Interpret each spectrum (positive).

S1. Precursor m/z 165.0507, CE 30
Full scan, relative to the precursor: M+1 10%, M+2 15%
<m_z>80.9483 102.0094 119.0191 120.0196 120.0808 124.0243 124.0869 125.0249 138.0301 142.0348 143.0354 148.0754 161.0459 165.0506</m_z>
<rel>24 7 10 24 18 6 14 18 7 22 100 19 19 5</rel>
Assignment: Probably not a sample metabolite as such: magnesium adduct ion, MgC6H9N2O2+. This scan alone may not settle the call. RT 20.2 min.

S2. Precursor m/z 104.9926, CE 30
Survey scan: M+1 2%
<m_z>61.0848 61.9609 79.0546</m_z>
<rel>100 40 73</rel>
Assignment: Best ion formula, uncertain: CHN2O4+. Possibly formed in the source. RT 20.2 min.

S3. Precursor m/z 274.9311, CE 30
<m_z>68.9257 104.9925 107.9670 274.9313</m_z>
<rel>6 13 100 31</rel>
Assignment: Reads as inorganic or metal-containing ion. This scan alone may not settle the call. RT 20.2 min.

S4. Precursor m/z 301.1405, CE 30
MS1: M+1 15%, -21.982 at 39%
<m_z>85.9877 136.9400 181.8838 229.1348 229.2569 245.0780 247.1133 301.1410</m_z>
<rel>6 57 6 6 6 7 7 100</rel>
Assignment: Best ion formula, uncertain: C16H22NaO4+. RT 20.2 min.

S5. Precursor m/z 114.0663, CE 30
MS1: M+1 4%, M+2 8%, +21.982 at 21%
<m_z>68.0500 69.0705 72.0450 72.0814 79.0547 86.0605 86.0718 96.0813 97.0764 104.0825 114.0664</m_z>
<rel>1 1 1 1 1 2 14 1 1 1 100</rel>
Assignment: Tentatively Creatinine, CN1CC(=O)NC1=N or a related isomer (C4H7N3O, [M+H]+). Likely class: Carboxylic acids and derivatives. RT 20.2 min.
Annotated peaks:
114.0664 C4H8N3O+ precursor
86.0718 C3H8N3+ loss of CO
72.0450 C3H6NO+ loss of CH2N2
Ranked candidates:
Creatinine, CN1CC(=O)NC1=N as [M+H]+ (38%)
Creatine, CN(CC(=O)O)C(=N)N as [M+H-H2O]+ (7%)
other (55%)

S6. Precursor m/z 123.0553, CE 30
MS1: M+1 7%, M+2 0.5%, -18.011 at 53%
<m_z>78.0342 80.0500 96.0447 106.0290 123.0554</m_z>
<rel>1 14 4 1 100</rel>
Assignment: [M+H]+ of C6H6N2O; best candidate, uncertain: Nicotinamide, NC(=O)c1cccnc1. Likely class: Pyridines and derivatives. RT 20.3 min.
Annotated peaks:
123.0554 C6H7N2O+ precursor
106.0290 C6H4NO+ loss of NH3
96.0447 C5H6NO+ loss of HCN
80.0500 C5H6N+ loss of HNCO
78.0342 C5H4N+ loss of CH3NO
Ranked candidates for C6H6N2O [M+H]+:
Nicotinamide, NC(=O)c1cccnc1 (65%)
other (35%)

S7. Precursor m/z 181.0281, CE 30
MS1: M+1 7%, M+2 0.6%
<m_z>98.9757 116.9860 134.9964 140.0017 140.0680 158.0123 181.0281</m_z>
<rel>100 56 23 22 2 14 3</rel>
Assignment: Probably not a sample metabolite as such: calcium adduct ion, CaC6H9N2O2+. RT 20.3 min.

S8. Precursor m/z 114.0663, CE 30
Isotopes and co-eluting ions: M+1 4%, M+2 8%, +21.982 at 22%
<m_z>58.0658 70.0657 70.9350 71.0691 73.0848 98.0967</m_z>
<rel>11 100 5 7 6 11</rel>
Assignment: Likely formula C4H7N3O ([M+H]+, ion C4H8N3O+). RT 20.3 min.

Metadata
Species: Mus musculus
Acquired on: Thermo Q Exactive HF-X Orbitrap
Extract: acetonitrile/methanol/water 4/4/2
Method: HILIC positive mode
Treatment: fed (control)
Material: Liver
Genotype: wild type
Dataset: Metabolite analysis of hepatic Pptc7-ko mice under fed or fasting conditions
